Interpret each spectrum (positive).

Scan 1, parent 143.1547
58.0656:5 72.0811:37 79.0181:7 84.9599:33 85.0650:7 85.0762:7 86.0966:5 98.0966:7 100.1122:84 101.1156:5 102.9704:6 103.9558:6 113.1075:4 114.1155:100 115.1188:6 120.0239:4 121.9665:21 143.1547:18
Ion C8H19N2+, likely [M+H]+ of C8H18N2; structure open. (p = 0.74). Observed at 4.3 min.
Fragment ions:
  143.1547 C8H19N2+ precursor
  113.1075 C6H13N2+ (loss of C2H6)
  100.1122 C6H14N+ (loss of C2H5N)
  98.0966 C6H12N+ (loss of C2H7N)
  86.0966 C5H12N+ (loss of C3H7N)
  85.0762 C4H9N2+ (loss of C4H10)
  72.0811 C4H10N+ (loss of C4H9N)
  58.0656 C3H8N+ (loss of C5H11N)

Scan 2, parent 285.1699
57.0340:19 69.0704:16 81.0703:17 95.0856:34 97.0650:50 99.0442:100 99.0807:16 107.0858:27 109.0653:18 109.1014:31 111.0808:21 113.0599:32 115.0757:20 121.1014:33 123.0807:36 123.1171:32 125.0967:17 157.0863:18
Ion C15H25O5+, likely [M+H]+ of C15H24O5; structure open. (p = 0.73). Observed at 4.2 min.
Fragment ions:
  157.0863 C8H13O3+ (loss of C7H12O2)
  125.0967 C8H13O+ (loss of C7H12O4)
  123.1171 C9H15+ (loss of C6H10O5)
  115.0757 C6H11O2+ (loss of C9H14O3)
  113.0599 C6H9O2+ (loss of C9H16O3)
  111.0808 C7H11O+ (loss of C8H14O4)
  109.1014 C8H13+ (loss of C7H12O5)
  109.0653 C7H9O+ (loss of C8H16O4)
  107.0858 C8H11+ (loss of C7H14O5)
  99.0807 C6H11O+ (loss of C9H14O4)
  99.0442 C5H7O2+ (loss of C10H18O3)
  97.0650 C6H9O+ (loss of C9H16O4)
  95.0856 C7H11+ (loss of C8H14O5)
  81.0703 C6H9+
  69.0704 C5H9+
  57.0340 C3H5O+

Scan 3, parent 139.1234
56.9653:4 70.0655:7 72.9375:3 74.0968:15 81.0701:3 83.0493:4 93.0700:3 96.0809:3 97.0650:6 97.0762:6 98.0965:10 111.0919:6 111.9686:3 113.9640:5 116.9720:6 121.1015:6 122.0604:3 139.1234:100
Tentative composition C8H15N2+. The call may need more than this one scan. (p = 0.73). Observed at 4.7 min.
Fragment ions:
  139.1234 C8H15N2+ precursor
  111.0919 C6H11N2+ (loss of C2H4)
  98.0965 C6H12N+ (loss of C2H3N)
  97.0762 C5H9N2+ (loss of C3H6)
  96.0809 C6H10N+ (loss of C2H5N)
  93.0700 C7H9+ (loss of CH6N2)
  81.0701 C6H9+ (loss of C2H6N2)
  74.0968 C4H12N+ (loss of C4H3N)
  70.0655 C4H8N+ (loss of C4H7N)

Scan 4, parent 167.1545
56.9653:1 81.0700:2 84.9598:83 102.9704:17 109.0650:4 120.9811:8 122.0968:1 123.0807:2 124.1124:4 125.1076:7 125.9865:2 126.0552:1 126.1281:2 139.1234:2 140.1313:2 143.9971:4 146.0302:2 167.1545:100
Tentative composition C10H19N2+. The call may need more than this one scan. Observed at 4.5 min.

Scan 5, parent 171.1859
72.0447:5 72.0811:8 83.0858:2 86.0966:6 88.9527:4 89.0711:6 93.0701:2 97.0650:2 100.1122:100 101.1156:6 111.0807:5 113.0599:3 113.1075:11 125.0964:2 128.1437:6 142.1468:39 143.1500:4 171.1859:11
Ion C10H23N2+, likely [M+H]+ of C10H22N2; structure open. (p = 0.88). Observed at 4.7 min.
Fragment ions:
  171.1859 C10H23N2+ precursor
  128.1437 C8H18N+ (loss of C2H5N)
  113.1075 C6H13N2+ (loss of C4H10)
  100.1122 C6H14N+ (loss of C4H9N)
  86.0966 C5H12N+ (loss of C5H11N)
  72.0811 C4H10N+ (loss of C6H13N)
Possible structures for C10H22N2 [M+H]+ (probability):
  N,N,N',N'-tetraethylethene-1,2-diamine, CCN(C=CN(CC)CC)CC (0.17)
  something else (0.83)

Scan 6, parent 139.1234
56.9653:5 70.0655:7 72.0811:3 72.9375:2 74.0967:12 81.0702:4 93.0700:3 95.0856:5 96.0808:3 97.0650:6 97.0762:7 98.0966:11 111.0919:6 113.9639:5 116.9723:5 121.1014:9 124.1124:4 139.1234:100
Tentative composition C8H15N2+. The call may need more than this one scan. (p = 0.80). Observed at 4.6 min.
Fragment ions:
  139.1234 C8H15N2+ precursor
  111.0919 C6H11N2+ (loss of C2H4)
  98.0966 C6H12N+ (loss of C2H3N)
  97.0762 C5H9N2+ (loss of C3H6)
  96.0808 C6H10N+ (loss of C2H5N)
  95.0856 C7H11+ (loss of CH4N2)
  93.0700 C7H9+ (loss of CH6N2)
  81.0702 C6H9+ (loss of C2H6N2)
  74.0967 C4H12N+ (loss of C4H3N)
  72.0811 C4H10N+ (loss of C4H5N)
  70.0655 C4H8N+ (loss of C4H7N)

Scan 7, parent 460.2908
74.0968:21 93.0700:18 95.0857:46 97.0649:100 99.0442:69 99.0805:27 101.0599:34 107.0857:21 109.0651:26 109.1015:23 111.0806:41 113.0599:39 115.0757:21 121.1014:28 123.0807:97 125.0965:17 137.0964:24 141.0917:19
Tentative composition C23H42NO8+. (p = 0.80). Observed at 4.3 min.
Fragment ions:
  141.0917 C8H13O2+
  137.0964 C9H13O+
  125.0965 C8H13O+
  115.0757 C6H11O2+
  113.0599 C6H9O2+
  111.0806 C7H11O+
  109.1015 C8H13+
  109.0651 C7H9O+
  107.0857 C8H11+
  101.0599 C5H9O2+
  99.0805 C6H11O+
  99.0442 C5H7O2+
  97.0649 C6H9O+
  95.0857 C7H11+
  93.0700 C7H9+

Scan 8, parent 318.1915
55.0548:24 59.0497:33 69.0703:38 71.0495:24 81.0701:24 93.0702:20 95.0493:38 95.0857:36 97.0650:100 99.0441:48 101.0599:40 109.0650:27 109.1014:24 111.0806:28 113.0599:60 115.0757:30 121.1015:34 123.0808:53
Ion C15H28NO6+, likely [M+NH4]+ of C15H24O6; structure open. (p = 0.86). Observed at 4.2 min.
Fragment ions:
  115.0757 C6H11O2+
  113.0599 C6H9O2+
  111.0806 C7H11O+
  109.1014 C8H13+
  109.0650 C7H9O+
  101.0599 C5H9O2+
  99.0441 C5H7O2+
  97.0650 C6H9O+
  95.0857 C7H11+
  95.0493 C6H7O+
  93.0702 C7H9+
  81.0701 C6H9+
  71.0495 C4H7O+
  69.0703 C5H9+
  59.0497 C3H7O+
  55.0548 C4H7+

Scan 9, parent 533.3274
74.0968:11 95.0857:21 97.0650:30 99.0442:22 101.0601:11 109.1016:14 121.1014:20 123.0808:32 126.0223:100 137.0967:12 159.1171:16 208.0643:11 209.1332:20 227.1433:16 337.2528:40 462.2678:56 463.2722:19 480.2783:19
[M+NH4]+ of C26H45NO7S; probably Taurocholic acid, CC(CCC(=O)NCCS(=O)(=O)O)C1CCC2C3C(O)CC4CC(O)CCC4(C)C3CC(O)C12C or a near isomer. Class: Steroids and steroid derivatives. (p = 0.79). Observed at 4.4 min.
Fragment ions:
  480.2783 C26H42NO5S+ (loss of 2 H2O + NH3)
  462.2678 C26H40NO4S+ (loss of H9NO3)
  227.1433 C16H19O+
  208.0643 C7H14NO4S+
  159.1171 C12H15+
  137.0967 C9H13O+
  126.0223 C2H8NO3S+
  109.1016 C8H13+
  101.0601 C5H9O2+
  99.0442 C5H7O2+
  97.0650 C6H9O+
  95.0857 C7H11+
  74.0968 C4H12N+

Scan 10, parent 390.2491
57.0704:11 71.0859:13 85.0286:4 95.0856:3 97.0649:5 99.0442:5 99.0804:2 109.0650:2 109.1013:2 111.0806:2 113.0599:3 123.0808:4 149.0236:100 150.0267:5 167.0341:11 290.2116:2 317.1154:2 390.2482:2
Tentative composition C19H36NO7+. A better scan would help confirm this. (p = 0.80). Observed at 4.6 min.
Fragment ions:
  390.2482 C19H36NO7+ precursor
  167.0341 C8H7O4+
  149.0236 C8H5O3+
  99.0442 C5H7O2+
  97.0649 C6H9O+
  85.0286 C4H5O2+
  71.0859 C5H11+
  57.0704 C4H9+

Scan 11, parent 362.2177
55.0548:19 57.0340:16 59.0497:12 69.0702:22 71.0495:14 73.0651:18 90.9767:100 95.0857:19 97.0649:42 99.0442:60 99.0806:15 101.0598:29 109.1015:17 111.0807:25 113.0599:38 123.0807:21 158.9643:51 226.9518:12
Ion C17H32NO7+, likely [M+NH4]+ of C17H28O7; structure open. (p = 0.74). Observed at 4.7 min.
Fragment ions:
  113.0599 C6H9O2+
  111.0807 C7H11O+
  109.1015 C8H13+
  101.0598 C5H9O2+
  99.0806 C6H11O+
  99.0442 C5H7O2+
  97.0649 C6H9O+
  95.0857 C7H11+
  73.0651 C4H9O+
  71.0495 C4H7O+
  69.0702 C5H9+
  59.0497 C3H7O+
  57.0340 C3H5O+
  55.0548 C4H7+

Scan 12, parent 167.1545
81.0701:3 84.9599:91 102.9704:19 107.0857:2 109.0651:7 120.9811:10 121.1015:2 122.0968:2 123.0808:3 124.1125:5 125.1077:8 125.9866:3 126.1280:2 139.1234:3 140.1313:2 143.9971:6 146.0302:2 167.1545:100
Tentative composition C10H19N2+. The call may need more than this one scan. Much of the strong signal is not assigned to this ion. Observed at 4.3 min.

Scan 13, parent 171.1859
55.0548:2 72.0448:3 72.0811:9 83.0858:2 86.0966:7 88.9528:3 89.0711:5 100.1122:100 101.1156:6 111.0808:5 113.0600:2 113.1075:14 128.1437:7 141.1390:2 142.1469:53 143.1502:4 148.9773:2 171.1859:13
Ion C10H23N2+, likely [M+H]+ of C10H22N2; structure open. (p = 0.88). Observed at 4.3 min.
Fragment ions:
  171.1859 C10H23N2+ precursor
  128.1437 C8H18N+ (loss of C2H5N)
  113.1075 C6H13N2+ (loss of C4H10)
  100.1122 C6H14N+ (loss of C4H9N)
  86.0966 C5H12N+ (loss of C5H11N)
  72.0811 C4H10N+ (loss of C6H13N)
Possible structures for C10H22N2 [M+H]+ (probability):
  N,N,N',N'-tetraethylethene-1,2-diamine, CCN(C=CN(CC)CC)CC (0.17)
  something else (0.83)

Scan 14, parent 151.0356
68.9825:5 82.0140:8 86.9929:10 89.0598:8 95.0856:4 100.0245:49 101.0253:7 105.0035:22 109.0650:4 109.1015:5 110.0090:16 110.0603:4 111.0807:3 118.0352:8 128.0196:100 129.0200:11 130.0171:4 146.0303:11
Likely magnesium adduct ion: MgC5H7N2O2+. (p = 0.79). Observed at 4.5 min.

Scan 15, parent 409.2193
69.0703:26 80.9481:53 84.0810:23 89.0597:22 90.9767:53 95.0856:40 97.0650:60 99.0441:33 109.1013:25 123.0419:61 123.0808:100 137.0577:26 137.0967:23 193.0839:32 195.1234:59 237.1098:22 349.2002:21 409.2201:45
Fragments with one fitting formula: 137.0967 C9H13O+, 109.1013 C8H13+, 99.0441 C5H7O2+, 97.0650 C6H9O+, 95.0856 C7H11+, 89.0597 C4H9O2+, 84.0810 C5H10N+, 69.0703 C5H9+. Observed at 4.7 min.

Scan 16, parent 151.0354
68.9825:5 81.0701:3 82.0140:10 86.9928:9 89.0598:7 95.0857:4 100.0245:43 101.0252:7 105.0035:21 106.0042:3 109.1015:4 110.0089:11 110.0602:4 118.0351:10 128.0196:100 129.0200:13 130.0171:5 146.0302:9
Likely magnesium adduct ion: MgC5H7N2O2+. (p = 0.79). Observed at 4.6 min.

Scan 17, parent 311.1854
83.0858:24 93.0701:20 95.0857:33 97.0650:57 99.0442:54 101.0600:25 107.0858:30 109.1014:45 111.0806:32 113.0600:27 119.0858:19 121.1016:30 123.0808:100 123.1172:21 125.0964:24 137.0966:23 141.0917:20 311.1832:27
Ion C17H27O5+, likely [M+H]+ of C17H26O5; structure open. A better scan would help confirm this. (p = 0.71). Observed at 4.3 min.
Fragment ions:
  311.1832 C17H27O5+ precursor
  141.0917 C8H13O2+ (loss of C9H14O3)
  137.0966 C9H13O+ (loss of C8H14O4)
  125.0964 C8H13O+ (loss of C9H14O4)
  123.1172 C9H15+ (loss of C8H12O5)
  119.0858 C9H11+ (loss of C8H16O5)
  113.0600 C6H9O2+ (loss of C11H18O3)
  111.0806 C7H11O+
  109.1014 C8H13+
  107.0858 C8H11+
  101.0600 C5H9O2+
  99.0442 C5H7O2+
  97.0650 C6H9O+
  95.0857 C7H11+
  93.0701 C7H9+
  83.0858 C6H11+

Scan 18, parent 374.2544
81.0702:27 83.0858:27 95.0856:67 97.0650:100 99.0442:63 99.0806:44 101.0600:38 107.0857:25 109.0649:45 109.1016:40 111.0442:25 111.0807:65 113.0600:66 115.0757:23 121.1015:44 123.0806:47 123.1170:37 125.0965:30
Ion C19H36NO6+, likely [M+NH4]+ of C19H32O6; structure open. (p = 0.87). Observed at 4.5 min.
Fragment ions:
  125.0965 C8H13O+
  123.1170 C9H15+
  115.0757 C6H11O2+
  113.0600 C6H9O2+
  111.0807 C7H11O+
  111.0442 C6H7O2+
  109.1016 C8H13+
  109.0649 C7H9O+
  107.0857 C8H11+
  101.0600 C5H9O2+
  99.0806 C6H11O+
  99.0442 C5H7O2+
  97.0650 C6H9O+
  95.0856 C7H11+
  83.0858 C6H11+
  81.0702 C6H9+

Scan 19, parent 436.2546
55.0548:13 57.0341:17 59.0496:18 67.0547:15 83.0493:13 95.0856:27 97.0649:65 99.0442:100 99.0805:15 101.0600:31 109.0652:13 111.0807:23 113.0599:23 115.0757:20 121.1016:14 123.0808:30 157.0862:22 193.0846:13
Ion C20H38NO9+, likely [M+NH4]+ of C20H34O9; structure open. (p = 0.82). Observed at 4.4 min.
Fragment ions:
  157.0862 C8H13O3+
  115.0757 C6H11O2+
  113.0599 C6H9O2+
  111.0807 C7H11O+
  109.0652 C7H9O+
  101.0600 C5H9O2+
  99.0805 C6H11O+
  99.0442 C5H7O2+
  97.0649 C6H9O+
  95.0856 C7H11+
  83.0493 C5H7O+
  67.0547 C5H7+
  59.0496 C3H7O+
  57.0341 C3H5O+
  55.0548 C4H7+

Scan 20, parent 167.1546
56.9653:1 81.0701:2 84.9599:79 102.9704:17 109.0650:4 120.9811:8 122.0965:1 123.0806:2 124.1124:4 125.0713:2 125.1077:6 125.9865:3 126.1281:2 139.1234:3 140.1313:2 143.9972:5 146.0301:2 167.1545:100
Tentative composition C10H19N2+. The call may need more than this one scan. Observed at 4.7 min.

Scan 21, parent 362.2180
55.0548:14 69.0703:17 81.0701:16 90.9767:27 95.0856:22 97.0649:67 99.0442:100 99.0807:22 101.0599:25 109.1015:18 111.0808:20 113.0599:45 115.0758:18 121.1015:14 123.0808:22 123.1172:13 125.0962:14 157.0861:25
Ion C17H32NO7+, likely [M+NH4]+ of C17H28O7; structure open. (p = 0.90). Observed at 4.3 min.
Fragment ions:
  157.0861 C8H13O3+
  125.0962 C8H13O+
  123.1172 C9H15+
  115.0758 C6H11O2+
  113.0599 C6H9O2+
  111.0808 C7H11O+
  109.1015 C8H13+
  101.0599 C5H9O2+
  99.0807 C6H11O+
  99.0442 C5H7O2+
  97.0649 C6H9O+
  95.0856 C7H11+
  81.0701 C6H9+
  69.0703 C5H9+
  55.0548 C4H7+

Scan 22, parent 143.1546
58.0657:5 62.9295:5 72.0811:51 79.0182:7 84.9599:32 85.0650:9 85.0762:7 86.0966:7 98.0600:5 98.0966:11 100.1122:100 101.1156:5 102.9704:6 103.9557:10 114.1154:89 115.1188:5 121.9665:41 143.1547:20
Tentative composition C8H19N2+. (p = 0.75). Observed at 4.7 min.
Fragment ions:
  143.1547 C8H19N2+ precursor
  100.1122 C6H14N+ (loss of C2H5N)
  98.0966 C6H12N+ (loss of C2H7N)
  86.0966 C5H12N+ (loss of C3H7N)
  85.0762 C4H9N2+ (loss of C4H10)
  72.0811 C4H10N+ (loss of C4H9N)
  58.0657 C3H8N+ (loss of C5H11N)

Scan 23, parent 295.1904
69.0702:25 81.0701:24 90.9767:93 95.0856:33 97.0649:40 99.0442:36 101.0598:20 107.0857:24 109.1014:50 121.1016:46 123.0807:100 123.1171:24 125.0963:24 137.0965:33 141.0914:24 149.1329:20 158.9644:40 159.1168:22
Tentative composition C17H27O4+. (p = 0.76). Observed at 4.4 min.
Fragment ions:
  159.1168 C12H15+ (loss of C5H12O4)
  149.1329 C11H17+ (loss of C6H10O4)
  141.0914 C8H13O2+ (loss of C9H14O2)
  137.0965 C9H13O+ (loss of C8H14O3)
  125.0963 C8H13O+ (loss of C9H14O3)
  123.1171 C9H15+ (loss of C8H12O4)
  109.1014 C8H13+ (loss of C9H14O4)
  107.0857 C8H11+ (loss of C9H16O4)
  101.0598 C5H9O2+ (loss of C12H18O2)
  99.0442 C5H7O2+ (loss of C12H20O2)
  97.0649 C6H9O+ (loss of C11H18O3)
  95.0856 C7H11+
  81.0701 C6H9+
  69.0702 C5H9+

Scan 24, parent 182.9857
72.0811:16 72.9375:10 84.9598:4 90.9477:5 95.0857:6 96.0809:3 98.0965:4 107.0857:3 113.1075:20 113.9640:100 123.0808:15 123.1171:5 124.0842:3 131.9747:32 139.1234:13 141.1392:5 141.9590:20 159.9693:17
Reads as inorganic or metal-containing ion. (p = 0.80). Observed at 4.6 min.

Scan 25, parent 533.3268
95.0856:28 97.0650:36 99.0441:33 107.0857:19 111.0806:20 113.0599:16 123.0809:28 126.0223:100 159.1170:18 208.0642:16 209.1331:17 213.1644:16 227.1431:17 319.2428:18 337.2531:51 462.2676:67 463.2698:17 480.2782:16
[M+NH4]+ of C26H45NO7S; probably Taurocholic acid, CC(CCC(=O)NCCS(=O)(=O)O)C1CCC2C3C(O)CC4CC(O)CCC4(C)C3CC(O)C12C or a near isomer. Class: Steroids and steroid derivatives. (p = 0.78). Observed at 4.7 min.
Fragment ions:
  480.2782 C26H42NO5S+ (loss of 2 H2O + NH3)
  462.2676 C26H40NO4S+ (loss of H9NO3)
  227.1431 C16H19O+
  213.1644 C16H21+
  208.0642 C7H14NO4S+
  159.1170 C12H15+
  126.0223 C2H8NO3S+
  113.0599 C6H9O2+
  111.0806 C7H11O+
  107.0857 C8H11+
  99.0441 C5H7O2+
  97.0650 C6H9O+
  95.0856 C7H11+

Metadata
Sample origin: Mus musculus
Mass spectrometer: Q Exactive
Study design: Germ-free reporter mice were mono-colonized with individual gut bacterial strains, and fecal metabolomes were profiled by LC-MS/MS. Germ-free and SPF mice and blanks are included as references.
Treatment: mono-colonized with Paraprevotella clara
Material: feces
Study: Mono-Colonized GF Reporter Mice
